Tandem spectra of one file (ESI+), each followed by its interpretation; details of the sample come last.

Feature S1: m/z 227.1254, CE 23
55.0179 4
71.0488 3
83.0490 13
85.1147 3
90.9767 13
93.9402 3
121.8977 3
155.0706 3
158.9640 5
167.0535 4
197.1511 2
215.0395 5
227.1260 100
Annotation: Unassigned. The spectrum may be mixed. Retention time: 1.8 min.

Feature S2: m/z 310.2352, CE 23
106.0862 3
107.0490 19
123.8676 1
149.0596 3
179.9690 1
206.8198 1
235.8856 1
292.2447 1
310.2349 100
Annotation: [M+Na]+ of C16H33NO3; a weak lead is Lauryl diethanolamide, CCCCCCCCCCCC(=O)N(CCO)CCO or something close to it. Likely class: Fatty Acyls. Another ion of the same compound would help confirm this. Retention time: 2.6 min.
Peaks:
106.0862: C4H12NO2+
107.0490: C7H7O+
310.2349: C16H33NNaO3+ (precursor)

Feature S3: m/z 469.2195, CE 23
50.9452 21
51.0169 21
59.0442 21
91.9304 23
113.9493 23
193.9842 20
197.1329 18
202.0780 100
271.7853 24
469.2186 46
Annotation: Formula candidates: C20H38O10P+ (40% of fragment height). Retention time: 0.8 min.

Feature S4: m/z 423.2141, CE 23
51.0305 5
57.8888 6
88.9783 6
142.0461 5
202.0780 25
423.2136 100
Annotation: Formula candidates: C19H36O8P+ (52% of fragment height). Retention time: 1.1 min.

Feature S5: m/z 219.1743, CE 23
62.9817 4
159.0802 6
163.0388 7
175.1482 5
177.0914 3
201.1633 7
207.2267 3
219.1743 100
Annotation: Composition C15H23O+; not identified further. This scan alone may not settle the call. Retention time: 2.1 min.

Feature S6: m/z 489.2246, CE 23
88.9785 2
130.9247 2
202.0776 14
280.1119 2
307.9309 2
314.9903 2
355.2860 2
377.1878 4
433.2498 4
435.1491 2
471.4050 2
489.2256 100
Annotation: Formula candidates: C23H38O9P+ (38% of fragment height). Retention time: 5.5 min.

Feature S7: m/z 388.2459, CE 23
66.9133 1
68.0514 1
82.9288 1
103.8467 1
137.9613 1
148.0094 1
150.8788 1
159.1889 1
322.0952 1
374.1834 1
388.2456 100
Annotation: Composition C21H35NNaO4+; not identified further. Another ion of the same compound would help confirm this. Retention time: 1.9 min.

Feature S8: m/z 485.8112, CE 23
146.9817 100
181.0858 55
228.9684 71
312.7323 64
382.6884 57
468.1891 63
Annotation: Reads as inorganic or metal-containing ion. Retention time: 4.7 min.

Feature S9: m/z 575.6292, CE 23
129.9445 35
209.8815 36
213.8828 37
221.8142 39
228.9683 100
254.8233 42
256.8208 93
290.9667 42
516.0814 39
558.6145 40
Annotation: Reads as inorganic or metal-containing ion. Retention time: 1.5 min.

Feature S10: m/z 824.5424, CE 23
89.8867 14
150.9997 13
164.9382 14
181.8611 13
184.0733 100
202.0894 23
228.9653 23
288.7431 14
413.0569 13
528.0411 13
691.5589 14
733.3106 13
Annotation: Tentative composition C45H79NO10P+. Retention time: 6.1 min.

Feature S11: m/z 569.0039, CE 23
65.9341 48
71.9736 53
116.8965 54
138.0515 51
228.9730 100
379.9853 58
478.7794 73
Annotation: Reads as inorganic or metal-containing ion. Retention time: 1.4 min.

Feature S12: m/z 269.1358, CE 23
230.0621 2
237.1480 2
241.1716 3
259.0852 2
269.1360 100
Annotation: Tentative composition C12H22NaO5+. Another ion of the same compound would help confirm this. Retention time: 1.7 min.

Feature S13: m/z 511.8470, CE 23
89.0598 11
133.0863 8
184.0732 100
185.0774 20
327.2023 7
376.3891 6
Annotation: Not annotated. Retention time: 4.7 min.

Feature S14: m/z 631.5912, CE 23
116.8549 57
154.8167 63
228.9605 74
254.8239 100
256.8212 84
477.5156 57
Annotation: Reads as inorganic or metal-containing ion. Retention time: 1.6 min.

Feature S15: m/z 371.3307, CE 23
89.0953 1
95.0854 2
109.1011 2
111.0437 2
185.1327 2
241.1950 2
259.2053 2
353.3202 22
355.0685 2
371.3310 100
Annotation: Tentative composition C26H43O+. The spectrum may be mixed. Retention time: 5.9 min.
Peaks:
89.0953: C5H13O+
95.0854: C7H11+
109.1011: C8H13+
185.1327: C14H17+
241.1950: C18H25+
259.2053: C18H27O+
353.3202: C26H41+
371.3310: C26H43O+ (precursor)

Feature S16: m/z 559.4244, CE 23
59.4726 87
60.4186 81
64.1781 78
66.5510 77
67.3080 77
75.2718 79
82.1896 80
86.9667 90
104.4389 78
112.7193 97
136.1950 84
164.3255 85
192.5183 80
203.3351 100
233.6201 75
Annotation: Composition C27H60NO10+; not identified further. The selected precursor is its M+1 isotope peak. Retention time: 2.8 min.

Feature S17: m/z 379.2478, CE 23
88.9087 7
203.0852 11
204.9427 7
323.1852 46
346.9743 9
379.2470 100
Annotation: Losses from the precursor: C4H8 to 323.1852. Retention time: 2.1 min.

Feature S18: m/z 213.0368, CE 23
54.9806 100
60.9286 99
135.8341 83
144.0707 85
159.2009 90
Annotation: Reads as inorganic or metal-containing ion. Retention time: 4.8 min.

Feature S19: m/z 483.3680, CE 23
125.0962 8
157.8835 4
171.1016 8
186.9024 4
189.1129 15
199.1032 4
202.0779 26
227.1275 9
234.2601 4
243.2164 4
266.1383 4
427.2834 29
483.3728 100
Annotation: Unknown. The spectrum may be mixed. Retention time: 5.5 min.

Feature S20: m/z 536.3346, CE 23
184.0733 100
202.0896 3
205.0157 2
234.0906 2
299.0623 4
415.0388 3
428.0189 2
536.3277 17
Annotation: Likely the lipid PC 18:1 (C26H50NO8P, [M+H]+). Retention time: 4.6 min.
Peaks:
184.0733: C5H15NO4P+

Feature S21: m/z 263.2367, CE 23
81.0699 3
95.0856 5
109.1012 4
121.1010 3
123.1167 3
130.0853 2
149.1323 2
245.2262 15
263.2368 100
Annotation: Composition C18H31O+; not identified further. This scan alone may not settle the call. Retention time: 4.9 min.
Peaks:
81.0699: C6H9+
95.0856: C7H11+
109.1012: C8H13+
121.1010: C9H13+
123.1167: C9H15+
149.1323: C11H17+
245.2262: C18H29+
263.2368: C18H31O+ (precursor)

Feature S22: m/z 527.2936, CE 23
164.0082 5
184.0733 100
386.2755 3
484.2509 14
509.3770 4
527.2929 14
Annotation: Tentative composition C25H46NNaO7P+. The selected precursor is its M+1 isotope peak. The spectrum may be mixed. Retention time: 4.6 min.

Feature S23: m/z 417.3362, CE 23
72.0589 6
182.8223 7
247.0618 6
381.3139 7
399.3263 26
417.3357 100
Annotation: Composition C27H45O3+; not identified further. Retention time: 5.2 min.

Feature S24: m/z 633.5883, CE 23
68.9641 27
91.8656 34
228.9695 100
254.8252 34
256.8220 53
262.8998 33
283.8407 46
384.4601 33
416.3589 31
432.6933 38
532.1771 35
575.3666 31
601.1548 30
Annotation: Reads as inorganic or metal-containing ion. Retention time: 1.5 min.

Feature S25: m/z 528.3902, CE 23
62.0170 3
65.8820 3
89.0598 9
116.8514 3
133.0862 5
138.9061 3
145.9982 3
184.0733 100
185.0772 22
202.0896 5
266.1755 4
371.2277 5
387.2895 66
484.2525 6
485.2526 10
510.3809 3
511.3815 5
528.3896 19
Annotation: Unknown. The spectrum may be mixed. Retention time: 4.6 min.

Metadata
Organism or sample type: Homo sapiens
Acquired on: Thermo Orbitrap Exploris 240
Preparation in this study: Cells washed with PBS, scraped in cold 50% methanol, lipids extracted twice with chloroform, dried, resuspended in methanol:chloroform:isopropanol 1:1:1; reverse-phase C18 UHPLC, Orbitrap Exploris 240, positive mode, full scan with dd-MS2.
Sample metadata: strain: HFF-hTERT fibroblasts; material: cultured fibroblast cells; time: 72 hours post infection; treatment: HCMV infection (TB40/E-GFP); sample source: Primary human fibroblast cells (HFF)
Title: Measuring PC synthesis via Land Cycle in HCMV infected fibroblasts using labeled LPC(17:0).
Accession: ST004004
